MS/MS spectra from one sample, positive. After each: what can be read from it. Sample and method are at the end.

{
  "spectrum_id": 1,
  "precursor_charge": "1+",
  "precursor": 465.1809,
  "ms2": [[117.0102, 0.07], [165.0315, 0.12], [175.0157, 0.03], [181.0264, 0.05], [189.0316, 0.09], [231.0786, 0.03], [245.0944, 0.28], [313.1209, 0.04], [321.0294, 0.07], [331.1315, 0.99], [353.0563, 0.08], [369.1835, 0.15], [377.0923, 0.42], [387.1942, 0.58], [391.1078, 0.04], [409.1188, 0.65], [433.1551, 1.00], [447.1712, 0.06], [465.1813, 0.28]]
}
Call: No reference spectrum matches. Ranked ion formulas (unconfirmed): C20H35O8P2+ (score 0.58, explains 100%). Top candidate: [M+H]+ of C20H34O8P2. Under C20H35O8P2+: assigned ions: 433.1551 C19H31O7P2+, 409.1188 C16H27O8P2+, 377.0923 C15H23O7P2+, 245.0944 C11H18O4P+. Mass differences fit CH4O to 433.1551, C4H8 to 409.1188. Observed at 262 s.

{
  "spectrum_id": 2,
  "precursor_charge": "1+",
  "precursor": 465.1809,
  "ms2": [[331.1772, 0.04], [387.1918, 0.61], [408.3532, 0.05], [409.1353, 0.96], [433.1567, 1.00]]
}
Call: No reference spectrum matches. Ranked ion formulas (unconfirmed): C21H29N4O6S+ (score 0.33, explains 85%). Observed at 263 s.

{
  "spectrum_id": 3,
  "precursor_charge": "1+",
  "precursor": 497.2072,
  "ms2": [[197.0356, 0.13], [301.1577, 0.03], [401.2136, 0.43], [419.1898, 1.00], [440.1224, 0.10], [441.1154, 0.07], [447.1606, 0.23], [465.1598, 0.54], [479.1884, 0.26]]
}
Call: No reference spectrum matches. Ranked ion formulas (unconfirmed): C30H29N2O5+ (score 0.41, explains 67%). Observed at 263 s.

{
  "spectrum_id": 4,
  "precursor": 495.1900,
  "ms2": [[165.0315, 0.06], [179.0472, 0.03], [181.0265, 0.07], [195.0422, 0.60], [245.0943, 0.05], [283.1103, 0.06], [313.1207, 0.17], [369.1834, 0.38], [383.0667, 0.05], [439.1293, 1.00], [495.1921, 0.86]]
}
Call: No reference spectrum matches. Ranked ion formulas (unconfirmed): C21H37O9P2+ (score 0.44, explains 100%). Mass differences fit C4H8 to 439.1293. Observed at 263 s.

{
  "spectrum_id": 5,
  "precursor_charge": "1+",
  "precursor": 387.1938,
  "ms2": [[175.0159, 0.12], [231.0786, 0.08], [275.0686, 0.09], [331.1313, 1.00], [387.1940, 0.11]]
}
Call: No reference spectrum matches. Ranked ion formulas (unconfirmed): C19H32O6P+ (score 0.46, explains 100%). Mass differences fit C4H8 to 331.1313. Observed at 265 s.

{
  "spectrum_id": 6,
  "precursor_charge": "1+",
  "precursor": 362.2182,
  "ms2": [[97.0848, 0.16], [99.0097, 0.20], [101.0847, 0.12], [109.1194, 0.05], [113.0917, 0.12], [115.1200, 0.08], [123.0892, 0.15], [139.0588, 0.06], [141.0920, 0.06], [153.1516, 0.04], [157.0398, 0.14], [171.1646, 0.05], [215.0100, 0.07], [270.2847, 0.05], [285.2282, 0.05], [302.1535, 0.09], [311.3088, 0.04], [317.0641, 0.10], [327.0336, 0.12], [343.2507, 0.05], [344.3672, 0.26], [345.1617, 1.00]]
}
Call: Best ion formula, uncertain: C17H32NO7+. This scan alone may not settle the call. Much of the strong signal is not assigned to this ion. Observed at 267 s.

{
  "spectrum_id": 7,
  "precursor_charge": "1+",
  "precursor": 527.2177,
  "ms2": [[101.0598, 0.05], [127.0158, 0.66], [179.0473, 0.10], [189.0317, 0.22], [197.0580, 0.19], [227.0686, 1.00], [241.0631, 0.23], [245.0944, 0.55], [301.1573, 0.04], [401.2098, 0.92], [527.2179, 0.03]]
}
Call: Fragment formulas: 401.2098 C20H34O6P+, 227.0686 C7H16O6P+. Likely formula C22H40O10P2 ([M+H]+, ion C22H41O10P2+). (p = 0.81). Observed at 270 s.
Ranked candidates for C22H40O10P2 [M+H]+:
COP(=O)(OC)OCC(CO)(CO)COP(=O)(OC)Oc1ccc(C(C)(C)C)cc1C(C)(C)C (in silico): 0.14
none of these: 0.86

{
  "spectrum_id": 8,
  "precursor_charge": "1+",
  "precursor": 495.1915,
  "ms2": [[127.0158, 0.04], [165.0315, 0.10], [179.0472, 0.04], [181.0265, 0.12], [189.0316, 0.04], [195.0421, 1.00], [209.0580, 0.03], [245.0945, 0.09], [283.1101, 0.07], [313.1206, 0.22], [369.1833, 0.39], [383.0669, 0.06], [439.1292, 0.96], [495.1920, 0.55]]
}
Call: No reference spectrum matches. Ranked ion formulas (unconfirmed): C21H37O9P2+ (score 0.81, explains 100%). Top candidate: [M+H]+ of C21H36O9P2. Under C21H37O9P2+: fragments: 439.1292 C17H29O9P2+, 195.0421 C6H12O5P+. Mass differences fit C4H8 to 439.1292. Observed at 272 s.

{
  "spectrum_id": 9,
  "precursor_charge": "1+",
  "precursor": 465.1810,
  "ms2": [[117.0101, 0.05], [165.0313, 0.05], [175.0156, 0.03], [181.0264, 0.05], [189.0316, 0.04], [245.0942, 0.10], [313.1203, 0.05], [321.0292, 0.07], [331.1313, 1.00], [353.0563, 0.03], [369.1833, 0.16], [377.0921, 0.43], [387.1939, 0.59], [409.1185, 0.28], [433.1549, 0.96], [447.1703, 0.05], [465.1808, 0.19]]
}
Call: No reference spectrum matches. Ranked ion formulas (unconfirmed): C20H35O8P2+ (score 0.60, explains 100%). Top candidate: [M+H]+ of C20H34O8P2. Under C20H35O8P2+: fragments: 433.1549 C19H31O7P2+, 377.0921 C15H23O7P2+. Mass differences fit CH4O to 433.1549, C4H8 to 409.1185. Observed at 273 s.

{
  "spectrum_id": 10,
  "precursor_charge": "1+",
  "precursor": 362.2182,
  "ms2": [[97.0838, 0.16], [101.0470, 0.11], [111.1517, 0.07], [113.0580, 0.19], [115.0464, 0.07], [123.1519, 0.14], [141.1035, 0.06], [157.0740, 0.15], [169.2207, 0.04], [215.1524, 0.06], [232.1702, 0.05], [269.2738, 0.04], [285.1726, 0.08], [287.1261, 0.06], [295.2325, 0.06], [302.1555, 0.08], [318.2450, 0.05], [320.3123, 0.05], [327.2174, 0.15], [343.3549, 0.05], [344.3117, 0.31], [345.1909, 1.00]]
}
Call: Likely formula C17H28O7 ([M+NH4]+, ion C17H32NO7+). This scan alone may not settle the call. (p = 0.75). Observed at 280 s.

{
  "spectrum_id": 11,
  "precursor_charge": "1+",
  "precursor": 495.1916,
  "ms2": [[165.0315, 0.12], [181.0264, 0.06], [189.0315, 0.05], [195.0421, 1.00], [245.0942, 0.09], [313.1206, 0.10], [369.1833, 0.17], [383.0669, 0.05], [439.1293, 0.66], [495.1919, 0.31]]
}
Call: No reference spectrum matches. Ranked ion formulas (unconfirmed): C21H37O9P2+ (score 0.82, explains 100%). Top candidate: [M+H]+ of C21H36O9P2. Mass differences fit C4H8 to 439.1293. Observed at 282 s.

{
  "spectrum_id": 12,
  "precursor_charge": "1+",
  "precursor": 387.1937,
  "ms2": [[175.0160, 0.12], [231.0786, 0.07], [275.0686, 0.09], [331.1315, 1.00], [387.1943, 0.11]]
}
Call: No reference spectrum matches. Ranked ion formulas (unconfirmed): C19H32O6P+ (score 0.55, explains 100%); C24H28NaO3+ (score 0.08, explains 100%). Top candidate: [M+H]+ of C19H31O6P. Under C19H32O6P+: assigned ions: 331.1315 C15H24O6P+, 275.0686 C11H16O6P+, 231.0786 C10H16O4P+, 175.0160 C6H8O4P+. Mass differences fit C4H8 to 331.1315. Observed at 283 s.

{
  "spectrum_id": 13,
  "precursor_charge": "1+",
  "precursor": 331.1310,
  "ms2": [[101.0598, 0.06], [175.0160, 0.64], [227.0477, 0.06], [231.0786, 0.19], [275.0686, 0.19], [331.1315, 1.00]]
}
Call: Best ion formula, uncertain: C15H24O6P+. (p = 0.50). Observed at 284 s.
Ranked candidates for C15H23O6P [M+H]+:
CCCCOP(=O)(OCC1(CO)COC1)Oc1ccccc1 (in silico): 0.15
none of these: 0.85

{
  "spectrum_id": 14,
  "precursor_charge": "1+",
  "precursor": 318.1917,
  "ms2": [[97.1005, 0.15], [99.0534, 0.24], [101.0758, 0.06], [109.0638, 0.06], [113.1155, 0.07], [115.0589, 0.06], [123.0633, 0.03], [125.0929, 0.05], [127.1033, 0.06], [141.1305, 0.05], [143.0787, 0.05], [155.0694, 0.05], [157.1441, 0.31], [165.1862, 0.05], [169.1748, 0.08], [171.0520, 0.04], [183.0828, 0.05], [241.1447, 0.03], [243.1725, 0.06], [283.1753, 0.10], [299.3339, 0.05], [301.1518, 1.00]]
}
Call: Composition C15H28NO6+; not identified further. This scan alone may not settle the call. Observed at 285 s.

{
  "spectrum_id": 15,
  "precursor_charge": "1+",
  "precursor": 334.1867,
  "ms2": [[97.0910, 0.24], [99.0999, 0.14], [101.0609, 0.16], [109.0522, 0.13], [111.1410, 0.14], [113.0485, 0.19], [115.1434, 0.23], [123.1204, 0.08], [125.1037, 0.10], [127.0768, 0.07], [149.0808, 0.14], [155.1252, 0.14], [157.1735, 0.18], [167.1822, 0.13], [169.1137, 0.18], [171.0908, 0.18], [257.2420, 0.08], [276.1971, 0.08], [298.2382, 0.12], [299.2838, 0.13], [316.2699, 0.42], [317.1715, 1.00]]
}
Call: Composition C15H28NO7+; not identified further. This scan alone may not settle the call. Much of the strong signal is not assigned to this ion. Observed at 287 s.

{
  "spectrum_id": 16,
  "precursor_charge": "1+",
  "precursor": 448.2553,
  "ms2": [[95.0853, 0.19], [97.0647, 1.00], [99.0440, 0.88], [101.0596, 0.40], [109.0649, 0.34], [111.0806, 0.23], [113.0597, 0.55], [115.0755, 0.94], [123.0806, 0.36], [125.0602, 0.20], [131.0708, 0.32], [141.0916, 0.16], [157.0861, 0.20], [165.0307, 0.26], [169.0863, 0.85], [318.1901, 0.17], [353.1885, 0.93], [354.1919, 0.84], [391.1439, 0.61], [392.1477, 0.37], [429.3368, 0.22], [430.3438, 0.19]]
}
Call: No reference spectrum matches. No formula scored well. Small ions: 131.0708 C6H11O3+, 125.0602 C7H9O2+, 123.0806 C8H11O+, 115.0755 C6H11O2+, 113.0597 C6H9O2+, 111.0806 C7H11O+, 109.0649 C7H9O+, 99.0440 C5H7O2+. Observed at 290 s.

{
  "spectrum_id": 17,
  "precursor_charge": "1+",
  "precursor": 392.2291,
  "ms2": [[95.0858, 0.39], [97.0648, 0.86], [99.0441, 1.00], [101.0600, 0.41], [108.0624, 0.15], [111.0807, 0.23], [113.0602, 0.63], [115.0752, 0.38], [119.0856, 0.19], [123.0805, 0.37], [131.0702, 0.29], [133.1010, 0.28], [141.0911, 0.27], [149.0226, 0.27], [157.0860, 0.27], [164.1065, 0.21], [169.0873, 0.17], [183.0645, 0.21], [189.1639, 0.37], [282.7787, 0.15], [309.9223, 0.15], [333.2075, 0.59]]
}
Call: Best ion formula, uncertain: C18H34NO8+. This scan alone may not settle the call. (p = 0.70). Observed at 296 s.

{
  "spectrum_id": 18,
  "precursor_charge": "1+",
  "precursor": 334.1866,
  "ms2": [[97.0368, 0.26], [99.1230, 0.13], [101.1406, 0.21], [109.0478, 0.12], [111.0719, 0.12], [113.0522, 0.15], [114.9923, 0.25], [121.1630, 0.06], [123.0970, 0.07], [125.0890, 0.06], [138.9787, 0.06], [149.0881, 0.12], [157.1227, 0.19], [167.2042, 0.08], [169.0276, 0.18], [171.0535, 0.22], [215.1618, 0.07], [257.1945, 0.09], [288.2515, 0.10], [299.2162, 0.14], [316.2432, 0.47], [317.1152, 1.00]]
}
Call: Composition C15H28NO7+; not identified further. This scan alone may not settle the call. Much of the strong signal is not assigned to this ion. Observed at 299 s.

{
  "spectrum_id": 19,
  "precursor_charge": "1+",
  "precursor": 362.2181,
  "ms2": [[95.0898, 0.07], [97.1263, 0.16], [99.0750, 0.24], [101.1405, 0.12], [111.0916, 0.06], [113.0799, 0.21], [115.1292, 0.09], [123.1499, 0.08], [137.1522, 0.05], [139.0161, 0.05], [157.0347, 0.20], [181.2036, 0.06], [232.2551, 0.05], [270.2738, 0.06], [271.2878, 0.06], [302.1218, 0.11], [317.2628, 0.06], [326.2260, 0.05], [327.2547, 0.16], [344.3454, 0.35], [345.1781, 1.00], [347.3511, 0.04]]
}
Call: Composition C17H32NO7+; not identified further. This scan alone may not settle the call. Observed at 299 s.

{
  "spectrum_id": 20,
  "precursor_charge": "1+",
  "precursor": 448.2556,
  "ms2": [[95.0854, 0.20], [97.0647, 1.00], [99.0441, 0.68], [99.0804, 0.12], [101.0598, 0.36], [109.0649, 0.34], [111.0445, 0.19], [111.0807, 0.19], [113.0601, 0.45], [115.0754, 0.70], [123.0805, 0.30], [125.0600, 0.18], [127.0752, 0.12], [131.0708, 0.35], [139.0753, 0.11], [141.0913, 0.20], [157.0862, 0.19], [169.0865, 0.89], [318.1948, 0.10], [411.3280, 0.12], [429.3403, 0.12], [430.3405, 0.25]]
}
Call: Best ion formula, uncertain: C21H38NO9+. (p = 0.59). Observed at 302 s.

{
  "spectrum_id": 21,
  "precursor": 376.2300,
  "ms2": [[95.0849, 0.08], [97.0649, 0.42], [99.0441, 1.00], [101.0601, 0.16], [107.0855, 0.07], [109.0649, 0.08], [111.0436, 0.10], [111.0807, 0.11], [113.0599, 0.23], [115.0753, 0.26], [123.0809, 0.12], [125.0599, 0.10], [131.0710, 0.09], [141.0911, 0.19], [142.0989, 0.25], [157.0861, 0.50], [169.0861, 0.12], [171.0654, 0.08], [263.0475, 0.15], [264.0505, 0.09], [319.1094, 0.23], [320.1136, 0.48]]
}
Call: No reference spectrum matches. No formula scored well. Small ions: 157.0861 C8H13O3+, 141.0911 C8H13O2+, 123.0809 C8H11O+, 115.0753 C6H11O2+, 113.0599 C6H9O2+, 101.0601 C5H9O2+, 99.0441 C5H7O2+, 97.0649 C6H9O+. Observed at 304 s.

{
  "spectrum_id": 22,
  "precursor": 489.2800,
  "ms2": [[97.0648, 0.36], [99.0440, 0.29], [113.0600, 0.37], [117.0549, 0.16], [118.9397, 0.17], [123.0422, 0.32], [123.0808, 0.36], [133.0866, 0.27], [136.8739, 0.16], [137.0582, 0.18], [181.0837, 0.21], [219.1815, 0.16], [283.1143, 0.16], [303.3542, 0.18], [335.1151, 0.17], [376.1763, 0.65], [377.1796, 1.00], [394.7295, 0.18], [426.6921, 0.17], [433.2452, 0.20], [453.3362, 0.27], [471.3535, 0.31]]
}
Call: Best ion formula, uncertain: C26H42NaO7+. This scan alone may not settle the call. Observed at 305 s.

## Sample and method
Source: Homo sapiens
Acquired on: LTQ Velos ETD
Preparation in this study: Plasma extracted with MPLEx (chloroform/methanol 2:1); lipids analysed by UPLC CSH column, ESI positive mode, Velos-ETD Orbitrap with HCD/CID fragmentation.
Method: LC-MS/MS lipidomics, positive mode
Material: blood plasma
Dataset: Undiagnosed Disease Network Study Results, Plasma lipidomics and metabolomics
